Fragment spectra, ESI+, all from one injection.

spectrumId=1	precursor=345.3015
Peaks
[85.1032:5.2]
[89.0593:3.0]
[95.0841:5.7]
[97.1017:2.8]
[107.0878:2.9]
[124.1201:2.6]
[137.1356:5.0]
[141.1678:2.9]
[221.2243:3.9]
[239.2423:10.6]
[283.2258:3.2]
[283.2631:100.0] <C18H35O2+ (loss of C2H6O2)>
[284.2686:11.5]
[285.2642:3.5]
-> Tentatively 2-(2-hydroxyethoxy)ethyl hexadecanoate, CCCCCCCCCCCCCCCC(=O)OCCOCCO or a related isomer (C20H40O4, [M+H]+). Class: Fatty Acyls. A better scan would help confirm this. Eluted at 7.6 min.
Candidates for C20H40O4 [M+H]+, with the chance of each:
  2-(2-hydroxyethoxy)ethyl hexadecanoate, CCCCCCCCCCCCCCCC(=O)OCCOCCO, p=61%
  not listed, p=39%

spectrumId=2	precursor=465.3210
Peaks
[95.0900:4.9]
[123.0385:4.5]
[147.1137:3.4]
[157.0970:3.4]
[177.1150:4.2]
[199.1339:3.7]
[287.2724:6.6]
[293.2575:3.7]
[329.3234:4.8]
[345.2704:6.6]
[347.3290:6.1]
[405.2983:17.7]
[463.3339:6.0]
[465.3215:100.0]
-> Best ion formula, uncertain: C27H45O6+. Eluted at 7.7 min.

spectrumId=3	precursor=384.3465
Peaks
[83.0851:10.1] <C6H11+>
[97.1039:4.9]
[111.0828:3.3]
[125.0981:5.9]
[137.1022:3.3]
[139.1461:6.7]
[219.2190:4.2]
[239.9385:3.6]
[255.2337:3.8]
[321.3113:5.8]
[338.2956:6.4]
[338.3425:100.0] <C22H44NO+ (loss of CH2O2)>
[339.3420:17.8]
[341.1831:3.4]
-> Likely formula C23H45NO3 ([M+H]+, ion C23H46NO3+). Eluted at 7.7 min.

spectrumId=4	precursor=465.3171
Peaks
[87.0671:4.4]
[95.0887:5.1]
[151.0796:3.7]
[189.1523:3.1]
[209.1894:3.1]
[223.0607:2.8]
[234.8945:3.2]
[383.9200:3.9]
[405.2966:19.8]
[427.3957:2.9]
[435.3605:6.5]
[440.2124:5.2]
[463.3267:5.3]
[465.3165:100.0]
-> Best ion formula, uncertain: C25H46NaO6+. A better scan would help confirm this. Eluted at 7.7 min.

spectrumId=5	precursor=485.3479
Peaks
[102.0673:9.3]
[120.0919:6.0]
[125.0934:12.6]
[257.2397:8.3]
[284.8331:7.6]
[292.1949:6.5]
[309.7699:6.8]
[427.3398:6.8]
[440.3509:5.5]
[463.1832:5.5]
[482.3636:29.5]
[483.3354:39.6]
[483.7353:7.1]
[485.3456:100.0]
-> Best ion formula, uncertain: C27H49O7+. A better scan would help confirm this. Eluted at 7.7 min.

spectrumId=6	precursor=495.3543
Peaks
[87.0435:5.1] <C4H7O2+>
[89.0589:20.9]
[124.0822:3.0]
[131.0701:3.9]
[133.0862:21.6]
[155.1008:3.6]
[171.1385:4.1] <C10H19O2+>
[177.1122:15.8]
[221.1400:6.1]
[265.1663:3.9]
[297.2829:3.3]
[311.2946:100.0] <C20H39O2+>
[312.2984:28.0]
[313.3023:2.7]
-> Best ion formula, uncertain: C24H52N2O6P+. A better scan would help confirm this. Eluted at 7.9 min.

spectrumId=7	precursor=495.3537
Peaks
[87.0445:2.4]
[89.0594:22.8]
[102.0673:1.6]
[133.0861:26.8]
[134.0910:2.2]
[155.1001:3.3]
[177.1128:17.0]
[199.1287:3.0]
[199.1683:2.1]
[221.1391:5.8]
[267.2705:2.2]
[311.2955:100.0] <C20H39O2+>
[312.2987:22.0]
[313.3021:3.0]
-> Best ion formula, uncertain: C24H52N2O6P+. A better scan would help confirm this. Eluted at 7.9 min.

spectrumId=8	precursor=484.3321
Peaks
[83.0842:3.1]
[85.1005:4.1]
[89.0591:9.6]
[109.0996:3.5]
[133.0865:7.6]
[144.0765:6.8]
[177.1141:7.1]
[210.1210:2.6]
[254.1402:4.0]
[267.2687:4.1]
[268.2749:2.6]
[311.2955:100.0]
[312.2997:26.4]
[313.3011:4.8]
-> Small ions: 89.0591 C4H9O2+. No formula scored well. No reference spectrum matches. Eluted at 7.9 min.

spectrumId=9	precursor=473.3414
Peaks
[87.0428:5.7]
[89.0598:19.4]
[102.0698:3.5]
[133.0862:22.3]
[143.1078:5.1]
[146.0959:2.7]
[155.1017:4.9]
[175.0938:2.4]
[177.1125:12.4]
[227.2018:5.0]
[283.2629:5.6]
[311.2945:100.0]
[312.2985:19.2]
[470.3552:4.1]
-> Small ions: 89.0598 C4H9O2+, 87.0428 C4H7O2+. No formula scored well. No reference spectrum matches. Eluted at 7.9 min.

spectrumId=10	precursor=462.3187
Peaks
[81.0714:9.0]
[87.0429:6.7] <C4H7O2+>
[89.0595:10.4]
[109.1007:5.6] <C8H13+>
[133.0870:15.2]
[177.1159:7.4]
[195.1218:4.9] <C8H19O5+>
[239.1477:5.7]
[267.2703:13.7]
[311.2355:10.3] <C22H31O+>
[311.2955:100.0] <C20H39O2+>
[312.3000:22.9]
[313.3027:4.9]
[459.2790:4.7]
-> Best ion formula, uncertain: C27H44NO5+. A better scan would help confirm this. Eluted at 7.9 min.
Candidates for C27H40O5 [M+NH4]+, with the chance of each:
  CC1CCC2(OC1)OC1CC3C4CCC5CC(O)CCC5(C)C4C(=O)C(=O)C3(C)C1C2C, p=10%
  CC1COC2(OC3CC4C5CCC6CC(O)CCC6(C)C5CC(=O)C4(C)C3C2C)C(=O)C1, p=7%
  Nummularogenin, CC1CCC2(OC1)OC1CC3C4CCC5CC(O)C(=O)CC5(C)C4CC(=O)C3(C)C1C2C, p=3%
  not listed, p=80%

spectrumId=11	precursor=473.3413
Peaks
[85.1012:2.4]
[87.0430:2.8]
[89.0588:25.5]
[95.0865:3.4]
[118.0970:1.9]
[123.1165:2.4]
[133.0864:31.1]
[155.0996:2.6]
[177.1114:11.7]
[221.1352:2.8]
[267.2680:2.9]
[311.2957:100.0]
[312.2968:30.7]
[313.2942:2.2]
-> Small ions: 89.0588 C4H9O2+. No formula scored well. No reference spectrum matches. Eluted at 7.9 min.

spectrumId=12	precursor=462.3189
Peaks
[83.0863:13.3] <C6H11+>
[85.1019:6.4] <C6H13+>
[89.0588:7.6]
[109.1010:6.4] <C8H13+>
[133.0882:7.4]
[144.0762:9.3]
[166.0905:6.6]
[227.1980:6.8]
[228.2030:5.9]
[239.1493:14.1]
[268.2759:10.5]
[311.2958:100.0] <C20H39O2+>
[312.3000:28.0]
[329.1844:8.1]
-> Best ion formula, uncertain: C27H44NO5+. A better scan would help confirm this. Eluted at 7.9 min.
Candidates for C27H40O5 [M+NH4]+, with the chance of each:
  CC1CCC2(OC1)OC1CC3C4CCC5CC(O)CCC5(C)C4C(=O)C(=O)C3(C)C1C2C, p=8%
  CC1COC2(OC3CC4C5CCC6CC(O)CCC6(C)C5CC(=O)C4(C)C3C2C)C(=O)C1, p=6%
  Nummularogenin, CC1CCC2(OC1)OC1CC3C4CCC5CC(O)C(=O)CC5(C)C4CC(=O)C3(C)C1C2C, p=4%
  CC1CCC2(OC1)OC1CC3C4CCC5=CC(O)C(O)CC5(C)C4CC(=O)C3(C)C1C2C, p=3%
  not listed, p=79%

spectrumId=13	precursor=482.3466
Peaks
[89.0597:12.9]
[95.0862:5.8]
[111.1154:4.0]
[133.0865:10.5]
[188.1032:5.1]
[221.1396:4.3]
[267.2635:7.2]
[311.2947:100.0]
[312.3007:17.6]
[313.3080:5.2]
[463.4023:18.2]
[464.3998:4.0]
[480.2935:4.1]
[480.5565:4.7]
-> Small ions: 95.0862 C7H11+, 89.0597 C4H9O2+. Candidate ion formulas, none certain: C27H48NO6+ (score 0.44, explains 58%). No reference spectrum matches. Eluted at 7.9 min.

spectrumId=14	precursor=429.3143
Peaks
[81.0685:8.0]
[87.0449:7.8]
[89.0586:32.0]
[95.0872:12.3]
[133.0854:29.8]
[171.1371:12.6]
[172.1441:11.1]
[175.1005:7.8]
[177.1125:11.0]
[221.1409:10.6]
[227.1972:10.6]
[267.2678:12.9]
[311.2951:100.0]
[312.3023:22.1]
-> Small ions: 89.0586 C4H9O2+, 87.0449 C4H7O2+. No formula scored well. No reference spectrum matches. Eluted at 7.9 min.

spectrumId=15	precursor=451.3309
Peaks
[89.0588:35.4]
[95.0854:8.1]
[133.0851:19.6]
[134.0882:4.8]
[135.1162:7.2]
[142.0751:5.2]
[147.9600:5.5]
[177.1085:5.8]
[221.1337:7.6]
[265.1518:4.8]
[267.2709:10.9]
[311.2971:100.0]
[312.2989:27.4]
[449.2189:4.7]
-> Small ions: 135.1162 C10H15+, 95.0854 C7H11+, 89.0588 C4H9O2+. No formula scored well. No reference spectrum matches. Eluted at 7.9 min.

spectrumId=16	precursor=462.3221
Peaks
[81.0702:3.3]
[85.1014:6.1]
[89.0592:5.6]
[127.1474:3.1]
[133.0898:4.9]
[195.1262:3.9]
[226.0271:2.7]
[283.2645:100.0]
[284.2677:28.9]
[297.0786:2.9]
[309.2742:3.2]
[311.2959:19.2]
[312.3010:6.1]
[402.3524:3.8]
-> Best ion formula, uncertain: C27H44NO5+. A better scan would help confirm this. Eluted at 7.9 min.

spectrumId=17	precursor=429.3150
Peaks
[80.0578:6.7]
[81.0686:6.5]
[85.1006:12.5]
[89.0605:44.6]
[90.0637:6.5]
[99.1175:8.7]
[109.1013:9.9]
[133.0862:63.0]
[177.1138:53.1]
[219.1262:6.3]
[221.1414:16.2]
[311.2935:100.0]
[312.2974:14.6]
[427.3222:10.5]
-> Small ions: 109.1013 C8H13+, 99.1175 C7H15+, 89.0605 C4H9O2+, 85.1006 C6H13+. No formula scored well. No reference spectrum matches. Eluted at 8.0 min.

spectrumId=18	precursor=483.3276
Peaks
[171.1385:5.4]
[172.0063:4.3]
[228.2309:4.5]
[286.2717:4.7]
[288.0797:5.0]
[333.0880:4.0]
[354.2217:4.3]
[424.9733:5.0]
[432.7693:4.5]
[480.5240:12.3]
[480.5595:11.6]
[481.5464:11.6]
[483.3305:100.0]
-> Best ion formula, uncertain: C25H48NaO7+. This ion alone may not settle the call. Eluted at 8.0 min.

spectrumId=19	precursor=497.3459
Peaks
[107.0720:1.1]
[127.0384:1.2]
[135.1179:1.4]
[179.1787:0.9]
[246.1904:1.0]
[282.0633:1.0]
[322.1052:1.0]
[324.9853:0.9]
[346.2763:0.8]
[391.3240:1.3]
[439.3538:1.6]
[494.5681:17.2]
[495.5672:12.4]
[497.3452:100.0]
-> Best ion formula, uncertain: C28H49O7+. A better scan would help confirm this. Eluted at 8.0 min.

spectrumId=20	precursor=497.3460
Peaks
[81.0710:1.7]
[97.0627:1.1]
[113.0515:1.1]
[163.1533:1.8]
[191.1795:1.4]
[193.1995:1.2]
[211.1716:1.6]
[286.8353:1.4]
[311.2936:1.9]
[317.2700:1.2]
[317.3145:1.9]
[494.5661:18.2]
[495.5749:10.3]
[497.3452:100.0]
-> Best ion formula, uncertain: C28H49O7+. A better scan would help confirm this. Eluted at 8.0 min.

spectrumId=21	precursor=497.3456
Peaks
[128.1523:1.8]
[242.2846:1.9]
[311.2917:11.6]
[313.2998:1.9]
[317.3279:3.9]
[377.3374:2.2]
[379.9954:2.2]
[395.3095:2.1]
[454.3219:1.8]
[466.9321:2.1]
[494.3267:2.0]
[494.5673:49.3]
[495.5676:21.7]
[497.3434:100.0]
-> Best ion formula, uncertain: C28H49O7+. A better scan would help confirm this. Eluted at 8.0 min.

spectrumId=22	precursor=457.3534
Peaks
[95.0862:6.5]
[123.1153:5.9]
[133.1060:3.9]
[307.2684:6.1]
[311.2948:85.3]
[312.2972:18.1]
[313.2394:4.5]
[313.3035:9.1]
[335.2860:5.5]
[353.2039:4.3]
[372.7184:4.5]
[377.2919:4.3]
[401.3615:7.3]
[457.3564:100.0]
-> Precursor loses C6H10O4 to 311.2948. Small ions: 95.0862 C7H11+. Candidate ion formulas, none certain: C26H49O6+ (score 0.14, explains 35%). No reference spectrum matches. Eluted at 8.1 min.

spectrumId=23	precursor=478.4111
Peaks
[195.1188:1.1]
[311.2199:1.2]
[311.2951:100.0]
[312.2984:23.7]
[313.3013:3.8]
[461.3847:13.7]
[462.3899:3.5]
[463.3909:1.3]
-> Composition C26H56NO6+; not identified further. Some main peaks are unassigned, so the spectrum may be mixed. Eluted at 8.1 min.

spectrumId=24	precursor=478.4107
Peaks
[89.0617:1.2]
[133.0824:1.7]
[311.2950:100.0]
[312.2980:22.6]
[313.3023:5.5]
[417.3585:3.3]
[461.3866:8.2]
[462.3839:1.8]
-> Composition C26H56NO6+; not identified further. Some main peaks are unassigned, so the spectrum may be mixed. Eluted at 8.2 min.

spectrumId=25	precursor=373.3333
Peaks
[81.0699:3.5]
[89.0551:1.5]
[95.0881:4.8]
[97.0991:1.5]
[151.1496:2.5]
[207.2057:1.6]
[249.2549:1.6]
[267.2698:10.1]
[285.0084:2.5]
[286.2962:1.7]
[311.2949:100.0] <C20H39O2+ (loss of C2H6O2)>
[312.2993:19.2]
[355.0658:2.0]
[356.0686:1.9]
-> Likely formula C22H44O4 ([M+H]+, ion C22H45O4+). A better scan would help confirm this. Eluted at 8.2 min.
Candidates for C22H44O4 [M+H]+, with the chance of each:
  2-(2-hydroxyethoxy)ethyl octadecanoate, CCCCCCCCCCCCCCCCCC(=O)OCCOCCO, p=30%
  2-(2-hydroxyethoxy)ethyl 16-methylheptadecanoate, CC(C)CCCCCCCCCCCCCCC(=O)OCCOCCO, p=7%
  2-(2-hydroxyethoxy)ethyl 2-octyldecanoate, CCCCCCCCC(CCCCCCCC)C(=O)OCCOCCO, p=7%
  not listed, p=56%

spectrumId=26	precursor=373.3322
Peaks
[81.0677:3.5]
[85.1007:5.7] <C6H13+>
[89.0601:3.4]
[95.0871:4.8]
[97.0626:2.7]
[97.0993:2.5]
[99.1144:2.5]
[124.1164:2.7]
[267.2754:11.4]
[268.2702:3.6]
[268.9707:3.0]
[311.2954:100.0] <C20H39O2+ (loss of C2H6O2)>
[312.2953:19.0]
[355.0706:6.4]
-> Likely formula C22H44O4 ([M+H]+, ion C22H45O4+). A better scan would help confirm this. Eluted at 8.2 min.
Candidates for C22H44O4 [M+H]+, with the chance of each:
  2-(2-hydroxyethoxy)ethyl octadecanoate, CCCCCCCCCCCCCCCCCC(=O)OCCOCCO, p=31%
  2-(2-hydroxyethoxy)ethyl 16-methylheptadecanoate, CC(C)CCCCCCCCCCCCCCC(=O)OCCOCCO, p=10%
  2-(2-hydroxyethoxy)ethyl 2-octyldecanoate, CCCCCCCCC(CCCCCCCC)C(=O)OCCOCCO, p=4%
  not listed, p=55%

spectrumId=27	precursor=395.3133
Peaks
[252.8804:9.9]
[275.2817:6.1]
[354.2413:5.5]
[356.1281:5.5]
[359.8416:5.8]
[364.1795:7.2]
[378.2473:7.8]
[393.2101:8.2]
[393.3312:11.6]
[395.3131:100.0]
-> Best ion formula, uncertain: C24H43O4+. A better scan would help confirm this. Eluted at 8.2 min.

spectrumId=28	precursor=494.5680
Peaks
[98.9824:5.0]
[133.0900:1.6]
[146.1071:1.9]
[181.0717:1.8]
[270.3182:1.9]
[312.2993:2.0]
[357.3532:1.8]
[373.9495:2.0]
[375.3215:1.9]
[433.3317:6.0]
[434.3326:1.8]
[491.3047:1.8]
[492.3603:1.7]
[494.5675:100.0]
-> Best ion formula, uncertain: C34H72N+. A better scan would help confirm this. Eluted at 8.3 min.

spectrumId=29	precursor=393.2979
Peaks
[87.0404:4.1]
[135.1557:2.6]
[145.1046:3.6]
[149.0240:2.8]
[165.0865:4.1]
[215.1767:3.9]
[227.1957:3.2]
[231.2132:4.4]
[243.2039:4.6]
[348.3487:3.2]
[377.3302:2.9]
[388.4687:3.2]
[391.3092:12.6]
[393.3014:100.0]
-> Best ion formula, uncertain: C24H41O4+. A better scan would help confirm this. Eluted at 8.3 min.

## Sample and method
Organism: Homo sapiens
Mass spectrometer: maXis
Study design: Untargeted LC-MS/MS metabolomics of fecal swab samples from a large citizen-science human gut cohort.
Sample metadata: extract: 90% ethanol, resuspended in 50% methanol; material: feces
Study: AmericanGut3K dataset
MassIVE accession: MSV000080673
